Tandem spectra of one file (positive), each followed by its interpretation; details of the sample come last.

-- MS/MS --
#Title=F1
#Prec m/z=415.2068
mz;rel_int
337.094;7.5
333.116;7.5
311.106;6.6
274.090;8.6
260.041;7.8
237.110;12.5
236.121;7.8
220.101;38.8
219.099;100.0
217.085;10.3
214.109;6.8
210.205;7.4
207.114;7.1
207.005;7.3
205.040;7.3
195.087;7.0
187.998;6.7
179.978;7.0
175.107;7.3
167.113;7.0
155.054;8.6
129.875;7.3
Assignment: Ion formula probably C22H32NaO6+. This scan alone may not settle the call. Eluted at 165 s.
Assigned peaks: 195.087 C7H15O6+; 155.054 C4H11O6+

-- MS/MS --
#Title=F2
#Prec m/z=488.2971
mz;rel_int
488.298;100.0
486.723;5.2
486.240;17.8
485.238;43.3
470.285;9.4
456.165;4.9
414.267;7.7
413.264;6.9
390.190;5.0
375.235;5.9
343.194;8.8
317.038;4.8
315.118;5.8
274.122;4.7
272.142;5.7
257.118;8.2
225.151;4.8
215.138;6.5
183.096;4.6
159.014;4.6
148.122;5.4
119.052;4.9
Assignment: Ion formula probably C26H43NNaO6+. This scan alone may not settle the call. Eluted at 180 s.

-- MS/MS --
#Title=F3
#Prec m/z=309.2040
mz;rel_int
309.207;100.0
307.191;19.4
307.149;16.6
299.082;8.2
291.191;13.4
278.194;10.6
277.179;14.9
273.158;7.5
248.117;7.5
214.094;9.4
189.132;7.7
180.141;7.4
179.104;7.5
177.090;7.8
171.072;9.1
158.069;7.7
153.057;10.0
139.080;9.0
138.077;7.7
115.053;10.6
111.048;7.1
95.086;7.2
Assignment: Ion formula probably C18H29O4+. This scan alone may not settle the call. Eluted at 193 s.

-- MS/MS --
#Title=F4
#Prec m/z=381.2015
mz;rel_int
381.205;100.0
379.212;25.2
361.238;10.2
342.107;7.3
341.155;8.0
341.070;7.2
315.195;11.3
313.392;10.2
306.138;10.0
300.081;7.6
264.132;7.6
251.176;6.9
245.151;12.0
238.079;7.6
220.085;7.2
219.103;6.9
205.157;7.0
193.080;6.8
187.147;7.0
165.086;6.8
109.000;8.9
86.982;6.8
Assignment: Ion formula probably C22H30NaO4+. This ion alone may not settle the call. Eluted at 200 s.

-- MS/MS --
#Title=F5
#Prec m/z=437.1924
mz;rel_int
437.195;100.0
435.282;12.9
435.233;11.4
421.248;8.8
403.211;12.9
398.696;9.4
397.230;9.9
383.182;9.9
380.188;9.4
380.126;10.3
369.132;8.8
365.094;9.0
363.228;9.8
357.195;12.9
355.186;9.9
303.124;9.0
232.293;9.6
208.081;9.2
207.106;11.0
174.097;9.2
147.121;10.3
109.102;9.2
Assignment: Ion formula probably C24H30NaO6+. This ion alone may not settle the call. Eluted at 223 s.

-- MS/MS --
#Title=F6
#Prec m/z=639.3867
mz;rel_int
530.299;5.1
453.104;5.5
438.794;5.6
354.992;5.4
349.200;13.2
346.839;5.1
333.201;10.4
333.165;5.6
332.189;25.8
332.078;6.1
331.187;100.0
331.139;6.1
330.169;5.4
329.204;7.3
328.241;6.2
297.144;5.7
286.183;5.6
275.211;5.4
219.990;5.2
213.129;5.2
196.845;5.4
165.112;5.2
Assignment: Ion formula probably C36H56NaO8+. Eluted at 233 s.
Assigned peaks: 333.201 C18H30NaO4+; 297.144 C17H22NaO3+; 213.129 C15H17O+; 165.112 C7H17O4+

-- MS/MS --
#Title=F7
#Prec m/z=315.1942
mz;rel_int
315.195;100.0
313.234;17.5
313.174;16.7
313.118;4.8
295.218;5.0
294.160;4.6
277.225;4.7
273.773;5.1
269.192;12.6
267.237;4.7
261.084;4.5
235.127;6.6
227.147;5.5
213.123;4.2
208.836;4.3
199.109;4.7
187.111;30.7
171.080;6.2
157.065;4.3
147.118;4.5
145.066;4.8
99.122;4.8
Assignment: Ion formula probably C20H27O3+. Eluted at 281 s.

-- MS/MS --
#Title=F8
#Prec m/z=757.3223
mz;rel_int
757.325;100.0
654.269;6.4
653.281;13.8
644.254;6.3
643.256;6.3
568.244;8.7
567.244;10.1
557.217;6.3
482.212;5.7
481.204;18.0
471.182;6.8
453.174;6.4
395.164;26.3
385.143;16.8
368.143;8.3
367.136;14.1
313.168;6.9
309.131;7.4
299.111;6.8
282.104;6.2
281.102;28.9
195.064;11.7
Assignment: Ion C34H54NaO17+, likely [M+Na]+ of C34H54O17; structure open. This scan alone may not settle the call. Eluted at 296 s.
Structure candidates for C34H54O17 [M+Na]+, most likely first: CCOC(=O)CC(C)OC(=O)CC(C)OC(=O)CC(C)OC(=O)CC(C)OC(=O)CC(C)OC(=O)CC(C)OC(=O)CC(C)OC(=O)CC(C)O (in silico): 0.10; CC(CC(=O)O)OC(=O)CC(C)OC(=O)CC(C)OC(=O)CC(C)OC(=O)CC(C)OC(=O)CC(C)OC(=O)CC(C)OC(=O)CC(O)C(C)C (in silico): 0.04; not listed: 0.86
Assigned peaks: 757.325 precursor; 313.168 C16H25O6+

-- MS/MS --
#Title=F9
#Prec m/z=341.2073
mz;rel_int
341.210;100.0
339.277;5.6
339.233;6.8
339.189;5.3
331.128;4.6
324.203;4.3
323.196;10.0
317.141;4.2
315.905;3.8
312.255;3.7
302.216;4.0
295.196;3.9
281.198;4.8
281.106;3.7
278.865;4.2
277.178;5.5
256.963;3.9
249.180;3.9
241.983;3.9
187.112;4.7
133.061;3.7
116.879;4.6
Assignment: Ion formula probably C20H30NaO3+. This ion alone may not settle the call. Eluted at 299 s.

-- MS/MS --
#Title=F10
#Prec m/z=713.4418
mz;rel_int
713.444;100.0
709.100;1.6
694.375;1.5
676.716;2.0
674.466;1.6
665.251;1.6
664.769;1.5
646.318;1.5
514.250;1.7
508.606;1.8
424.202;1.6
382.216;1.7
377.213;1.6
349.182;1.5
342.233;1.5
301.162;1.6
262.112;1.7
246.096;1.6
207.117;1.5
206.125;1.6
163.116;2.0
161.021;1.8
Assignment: Ion formula probably C36H66NaO12+. This ion alone may not settle the call. Eluted at 317 s.

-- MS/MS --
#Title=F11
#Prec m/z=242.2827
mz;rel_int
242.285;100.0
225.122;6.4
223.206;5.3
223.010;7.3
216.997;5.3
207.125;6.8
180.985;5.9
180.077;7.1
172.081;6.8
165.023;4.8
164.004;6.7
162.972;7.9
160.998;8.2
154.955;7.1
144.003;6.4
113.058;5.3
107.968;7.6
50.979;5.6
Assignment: Ion formula probably C16H36N+. This scan alone may not settle the call. Eluted at 319 s.

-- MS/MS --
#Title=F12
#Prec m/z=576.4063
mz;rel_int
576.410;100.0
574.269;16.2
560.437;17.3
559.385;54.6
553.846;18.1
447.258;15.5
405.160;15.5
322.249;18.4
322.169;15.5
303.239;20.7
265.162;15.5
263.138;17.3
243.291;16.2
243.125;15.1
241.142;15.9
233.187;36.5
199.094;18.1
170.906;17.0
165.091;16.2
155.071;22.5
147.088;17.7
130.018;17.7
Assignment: Ion formula probably C30H58NO9+. This scan alone may not settle the call. Eluted at 323 s.

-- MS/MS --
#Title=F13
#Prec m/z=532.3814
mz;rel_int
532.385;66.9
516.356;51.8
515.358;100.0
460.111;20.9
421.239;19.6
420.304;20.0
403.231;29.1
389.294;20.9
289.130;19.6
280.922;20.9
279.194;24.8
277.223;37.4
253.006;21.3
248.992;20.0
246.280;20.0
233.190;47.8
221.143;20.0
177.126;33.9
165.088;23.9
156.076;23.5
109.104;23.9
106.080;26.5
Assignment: Ion formula probably C28H54NO8+. This scan alone may not settle the call. Eluted at 326 s.
Assigned peaks: 532.385 precursor; 516.356 C27H50NO8+; 515.358 C28H51O8+; 403.231 C20H35O8+; 389.294 C21H41O6+; 279.194 C17H27O3+; 233.190 C16H25O+; 177.126 C12H17O+

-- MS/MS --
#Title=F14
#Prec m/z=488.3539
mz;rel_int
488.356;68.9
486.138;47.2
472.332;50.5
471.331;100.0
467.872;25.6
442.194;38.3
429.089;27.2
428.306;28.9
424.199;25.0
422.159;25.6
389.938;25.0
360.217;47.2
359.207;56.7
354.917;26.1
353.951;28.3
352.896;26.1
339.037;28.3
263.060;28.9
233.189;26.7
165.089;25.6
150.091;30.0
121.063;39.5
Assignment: Composition C26H50NO7+; not identified further. This scan alone may not settle the call. Some main peaks are unassigned, so the spectrum may be mixed. Eluted at 328 s.

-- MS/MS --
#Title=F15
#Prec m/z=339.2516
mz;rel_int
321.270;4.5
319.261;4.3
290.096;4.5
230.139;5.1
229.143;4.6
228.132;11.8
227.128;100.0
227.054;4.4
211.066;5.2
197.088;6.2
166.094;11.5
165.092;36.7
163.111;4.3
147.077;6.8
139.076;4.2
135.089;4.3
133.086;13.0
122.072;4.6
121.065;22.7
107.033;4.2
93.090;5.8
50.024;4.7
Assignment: Ion formula probably C20H35O4+. This ion alone may not settle the call. Eluted at 333 s.
Assigned peaks: 229.143 C12H21O4+; 227.128 C12H19O4+; 165.092 C10H13O2+; 163.111 C11H15O+; 139.076 C8H11O2+; 121.065 C8H9O+; 107.033 C3H7O4+

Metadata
Organism or sample type: Cyanobacteria
Mass spectrometer: maXis
Preparation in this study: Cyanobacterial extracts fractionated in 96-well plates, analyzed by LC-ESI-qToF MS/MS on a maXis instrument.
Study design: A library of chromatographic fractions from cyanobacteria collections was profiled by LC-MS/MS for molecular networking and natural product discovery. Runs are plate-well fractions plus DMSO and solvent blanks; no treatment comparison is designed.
Sample metadata: method: LC-ESI-qToF MS/MS, maXis
Study: Cyanobacteria
